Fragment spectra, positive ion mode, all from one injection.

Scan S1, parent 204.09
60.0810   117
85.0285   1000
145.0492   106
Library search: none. Formula: undetermined. Small ions: 60.0810 C3H10N+. RT = 9.5 min

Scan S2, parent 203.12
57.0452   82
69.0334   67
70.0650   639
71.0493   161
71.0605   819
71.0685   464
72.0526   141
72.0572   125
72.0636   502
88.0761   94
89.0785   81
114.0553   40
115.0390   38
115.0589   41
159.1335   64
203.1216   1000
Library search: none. Formula: undetermined. Small ions: 88.0761 C4H10NO+, 71.0605 C3H7N2+, 71.0493 C4H7O+, 70.0650 C4H8N+, 69.0334 C4H5O+, 57.0452 C2H5N2+. RT = 9.6 min

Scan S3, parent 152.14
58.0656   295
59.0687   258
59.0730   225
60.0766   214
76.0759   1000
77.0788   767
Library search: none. Formula: undetermined. Small ions: 76.0759 C3H10NO+, 58.0656 C3H8N+. RT = 9.6 min

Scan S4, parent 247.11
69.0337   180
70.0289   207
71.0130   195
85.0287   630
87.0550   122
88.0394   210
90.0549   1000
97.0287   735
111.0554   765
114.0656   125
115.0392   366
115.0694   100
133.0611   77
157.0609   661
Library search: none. Formula: undetermined. Small ions: 157.0609 C6H9N2O3+, 115.0392 C5H7O3+, 111.0554 C5H7N2O+, 97.0287 C5H5O2+, 90.0549 C3H8NO2+, 88.0394 C3H6NO2+, 87.0550 C3H7N2O+, 85.0287 C4H5O2+, 71.0130 C3H3O2+, 70.0289 C3H4NO+, 69.0337 C4H5O+. RT = 9.5 min

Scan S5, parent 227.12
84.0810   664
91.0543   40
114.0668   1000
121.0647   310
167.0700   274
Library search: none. Formula: undetermined. Small ions: 121.0647 C8H9O+, 84.0810 C5H10N+. RT = 9.5 min

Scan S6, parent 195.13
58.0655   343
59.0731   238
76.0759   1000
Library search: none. Formula: undetermined. RT = 9.5 min

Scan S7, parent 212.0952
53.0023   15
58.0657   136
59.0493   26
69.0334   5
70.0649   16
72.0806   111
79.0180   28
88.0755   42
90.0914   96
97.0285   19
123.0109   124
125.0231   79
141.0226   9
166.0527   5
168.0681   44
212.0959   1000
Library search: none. Formula: undetermined. Small ions: 90.0914 C4H12NO+, 88.0755 C4H10NO+, 72.0806 C4H10N+, 70.0649 C4H8N+, 59.0493 C3H7O+. RT = 9.6 min

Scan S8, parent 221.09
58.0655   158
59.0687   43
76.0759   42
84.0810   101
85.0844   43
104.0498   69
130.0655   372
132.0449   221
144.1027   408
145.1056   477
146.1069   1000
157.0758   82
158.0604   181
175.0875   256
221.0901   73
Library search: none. Formula: undetermined. Small ions: 157.0758 C10H9N2+, 84.0810 C5H10N+, 58.0655 C3H8N+. RT = 9.5 min

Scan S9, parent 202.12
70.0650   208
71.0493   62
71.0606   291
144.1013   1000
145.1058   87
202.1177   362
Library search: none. Formula: undetermined. Small ions: 71.0606 C3H7N2+, 71.0493 C4H7O+, 70.0650 C4H8N+. RT = 9.5 min

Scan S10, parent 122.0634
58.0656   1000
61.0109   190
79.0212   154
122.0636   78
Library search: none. Formula: undetermined. Small ions: 58.0656 C3H8N+. RT = 9.5 min

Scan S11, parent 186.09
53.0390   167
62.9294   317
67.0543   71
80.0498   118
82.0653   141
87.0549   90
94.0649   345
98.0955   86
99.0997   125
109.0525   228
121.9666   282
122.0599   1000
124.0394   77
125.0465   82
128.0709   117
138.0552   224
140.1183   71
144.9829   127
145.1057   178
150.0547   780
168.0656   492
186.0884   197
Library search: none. Formula: undetermined. Small ions: 122.0599 C7H8NO+, 94.0649 C6H8N+, 82.0653 C5H8N+, 80.0498 C5H6N+, 67.0543 C5H7+, 53.0390 C4H5+. RT = 9.5 min

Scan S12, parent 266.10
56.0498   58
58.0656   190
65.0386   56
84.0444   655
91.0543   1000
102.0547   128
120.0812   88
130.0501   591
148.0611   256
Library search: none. Formula: undetermined. Small ions: 130.0501 C5H8NO3+, 120.0812 C8H10N+, 102.0547 C4H8NO2+, 91.0543 C7H7+, 84.0444 C4H6NO+, 65.0386 C5H5+, 58.0656 C3H8N+, 56.0498 C3H6N+. RT = 9.5 min

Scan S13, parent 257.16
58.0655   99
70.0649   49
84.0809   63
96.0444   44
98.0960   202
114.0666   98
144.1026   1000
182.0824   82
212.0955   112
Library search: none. Formula: undetermined. Small ions: 114.0666 C4H8N3O+, 98.0960 C6H12N+, 84.0809 C5H10N+, 58.0655 C3H8N+. RT = 9.5 min

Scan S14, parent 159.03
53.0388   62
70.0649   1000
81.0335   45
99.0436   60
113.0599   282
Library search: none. Formula: undetermined. Small ions: 99.0436 C5H7O2+, 70.0649 C4H8N+, 53.0388 C4H5+. RT = 9.5 min

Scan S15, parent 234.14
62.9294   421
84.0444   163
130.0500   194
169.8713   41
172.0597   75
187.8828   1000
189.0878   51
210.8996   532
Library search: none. Formula: undetermined. RT = 9.6 min

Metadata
Organism: Homo sapiens
Acquired on: Q Exactive
Study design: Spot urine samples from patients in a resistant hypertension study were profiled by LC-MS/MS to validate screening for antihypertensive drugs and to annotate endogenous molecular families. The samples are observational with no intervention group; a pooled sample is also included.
Extract: chloroform/methanol/water (1:3:1)
Material: urine
Method: pHILIC, Q Exactive, positive mode MS/MS
Smoking: ExSmoker
Clinical group: resistant hypertension patients
Title: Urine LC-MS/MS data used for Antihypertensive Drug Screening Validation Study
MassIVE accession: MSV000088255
